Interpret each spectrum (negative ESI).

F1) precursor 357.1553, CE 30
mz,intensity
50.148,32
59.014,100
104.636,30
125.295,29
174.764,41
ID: Ion formula C17H25O8-; adduct and structure open. This scan alone may not settle the call. The spectrum may be mixed. It comes off at 9.5 min.

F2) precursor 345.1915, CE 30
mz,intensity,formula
50.622,14,
59.014,100,C2H3O2-
64.609,14,
86.485,16,
97.066,22,C6H9O-
ID: Ion formula C17H29O7-; adduct and structure open. The spectrum may be mixed. It comes off at 9.5 min.

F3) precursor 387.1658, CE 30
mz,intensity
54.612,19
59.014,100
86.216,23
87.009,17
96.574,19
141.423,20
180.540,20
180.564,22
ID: Best ion formula, uncertain: C18H27O9-. The spectrum may be mixed. It comes off at 9.5 min.

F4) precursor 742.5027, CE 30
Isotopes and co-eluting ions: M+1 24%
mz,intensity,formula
241.218,13,C15H29O2-
267.233,100,C17H31O2-
279.236,13,
288.292,19,
289.298,33,
295.230,16,C21H29N-•
396.349,12,C24H46NO3-
ID: Best ion formula, uncertain: C40H73NO9P-. It comes off at 9.5 min.

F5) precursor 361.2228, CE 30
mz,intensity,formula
59.014,100,C2H3O2-
66.998,27,
73.029,32,C3H5O2-
ID: Best ion formula, uncertain: C18H33O7-. The spectrum may be mixed. It comes off at 9.5 min.

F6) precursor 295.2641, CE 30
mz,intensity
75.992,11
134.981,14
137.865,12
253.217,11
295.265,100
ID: Ion formula C19H35O2-; adduct and structure open. This scan alone may not settle the call. The spectrum may be mixed. It comes off at 9.5 min.

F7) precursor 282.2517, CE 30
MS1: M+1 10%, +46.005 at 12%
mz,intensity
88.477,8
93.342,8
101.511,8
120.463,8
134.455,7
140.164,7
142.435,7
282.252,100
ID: Best ion formula, uncertain: C18H33O2-. What was isolated is the M+1 isotope of that ion. It comes off at 9.5 min.

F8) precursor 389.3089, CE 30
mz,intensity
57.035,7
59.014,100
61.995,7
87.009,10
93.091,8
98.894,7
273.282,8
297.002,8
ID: Candidate ion formulas, none certain: C22H45O3S-, score 0.31. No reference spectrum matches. The spectrum may be mixed. It comes off at 9.5 min.

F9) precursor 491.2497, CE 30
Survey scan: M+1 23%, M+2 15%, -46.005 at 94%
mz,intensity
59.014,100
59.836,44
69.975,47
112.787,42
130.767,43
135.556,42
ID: Best ion formula, uncertain: C23H39O11-. This scan alone may not settle the call. Some main peaks are unassigned, so the spectrum may be mixed. It comes off at 9.5 min.

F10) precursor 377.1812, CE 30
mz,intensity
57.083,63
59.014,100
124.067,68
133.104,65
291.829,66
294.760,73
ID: Best ion formula, uncertain: C17H29O9-. This scan alone may not settle the call. Some main peaks are unassigned, so the spectrum may be mixed. The spectrum may be mixed. It comes off at 9.5 min.

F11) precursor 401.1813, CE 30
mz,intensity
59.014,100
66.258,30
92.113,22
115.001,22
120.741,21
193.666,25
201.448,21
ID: Best ion formula, uncertain: C19H29O9-. Some main peaks are unassigned, so the spectrum may be mixed. The spectrum may be mixed. It comes off at 9.5 min.

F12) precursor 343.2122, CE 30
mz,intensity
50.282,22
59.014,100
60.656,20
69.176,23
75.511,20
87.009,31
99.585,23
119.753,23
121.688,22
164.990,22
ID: Ion formula C18H31O6-; adduct and structure open. Some main peaks are unassigned, so the spectrum may be mixed. The spectrum may be mixed. It comes off at 9.5 min.

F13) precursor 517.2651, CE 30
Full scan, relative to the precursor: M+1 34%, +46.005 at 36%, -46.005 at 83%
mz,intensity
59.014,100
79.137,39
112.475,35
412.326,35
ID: Best ion formula, uncertain: C25H41O11-. Another ion of the same compound would help confirm this. Some main peaks are unassigned, so the spectrum may be mixed. It comes off at 9.5 min.

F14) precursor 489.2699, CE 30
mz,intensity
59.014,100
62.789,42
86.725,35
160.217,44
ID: Best ion formula, uncertain: C24H41O10-. This scan alone may not settle the call. Some main peaks are unassigned, so the spectrum may be mixed. The spectrum may be mixed. It comes off at 9.5 min.

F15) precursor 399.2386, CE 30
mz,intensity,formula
57.035,49,C3H5O-
59.014,100,C2H3O2-
73.029,46,C3H5O2-
87.009,56,C3H3O3-
113.061,68,C6H9O2-
217.118,40,
ID: Best ion formula, uncertain: C21H35O7-. The spectrum may be mixed. It comes off at 9.5 min.

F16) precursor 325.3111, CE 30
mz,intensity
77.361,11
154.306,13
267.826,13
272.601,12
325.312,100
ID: Best ion formula, uncertain: C21H41O2-. This scan alone may not settle the call. The spectrum may be mixed. It comes off at 9.5 min.

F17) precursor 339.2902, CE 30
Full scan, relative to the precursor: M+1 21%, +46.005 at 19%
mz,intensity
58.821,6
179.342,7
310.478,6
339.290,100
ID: Best ion formula, uncertain: C21H39O3-. This scan alone may not settle the call. It comes off at 9.5 min.

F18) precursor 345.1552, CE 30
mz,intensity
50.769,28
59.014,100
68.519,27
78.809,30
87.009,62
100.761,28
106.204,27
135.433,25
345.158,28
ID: Ion formula C16H25O8-; adduct and structure open. This scan alone may not settle the call. The spectrum may be mixed. It comes off at 9.5 min.

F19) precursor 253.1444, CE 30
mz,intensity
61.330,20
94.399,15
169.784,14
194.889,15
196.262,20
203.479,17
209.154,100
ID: Ion formula C14H21O4-; adduct and structure open. This scan alone may not settle the call. The spectrum may be mixed. It comes off at 9.5 min.

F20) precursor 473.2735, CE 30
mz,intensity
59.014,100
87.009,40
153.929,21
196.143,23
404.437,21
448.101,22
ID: No confident formula. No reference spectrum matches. The spectrum may be mixed. It comes off at 9.5 min.

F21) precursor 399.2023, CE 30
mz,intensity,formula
55.970,40,
59.014,100,C2H3O2-
97.067,38,
108.957,35,
169.124,37,C10H17O2-
216.792,35,
283.228,36,C17H31O3-
ID: Ion formula C20H31O8-; adduct and structure open. This scan alone may not settle the call. The spectrum may be mixed. It comes off at 9.5 min.

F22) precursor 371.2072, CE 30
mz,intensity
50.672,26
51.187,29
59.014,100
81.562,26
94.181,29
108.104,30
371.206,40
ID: Ion formula C19H31O7-; adduct and structure open. This scan alone may not settle the call. The spectrum may be mixed. It comes off at 9.5 min.

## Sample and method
Mass spectrometer: Thermo Orbitrap ID-X Tribrid
Run type: pooled QC
Method: negative mode lipidomics, C18
Sample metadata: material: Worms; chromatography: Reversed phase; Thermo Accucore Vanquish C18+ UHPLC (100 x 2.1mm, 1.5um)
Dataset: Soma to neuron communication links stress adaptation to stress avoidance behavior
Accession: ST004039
